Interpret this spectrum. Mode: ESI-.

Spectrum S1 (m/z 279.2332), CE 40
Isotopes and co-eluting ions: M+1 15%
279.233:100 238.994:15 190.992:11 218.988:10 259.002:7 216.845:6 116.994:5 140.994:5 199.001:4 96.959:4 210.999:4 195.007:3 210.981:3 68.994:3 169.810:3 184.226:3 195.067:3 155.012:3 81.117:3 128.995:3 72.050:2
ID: Best ion formula, uncertain: C18H31O2-. This spectrum alone may not be enough to confirm it. Eluted at 2.2 min.

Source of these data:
Organism: Mus musculus
MS platform: Thermo Q Exactive Plus Orbitrap
This injection: time: 2 weeks post-surgery; treatment: sham surgery (control); material: heart; genotype: Fgf21 floxed control (wild type); method: negative ion mode, reversed phase C18; surgery: Sham
Study: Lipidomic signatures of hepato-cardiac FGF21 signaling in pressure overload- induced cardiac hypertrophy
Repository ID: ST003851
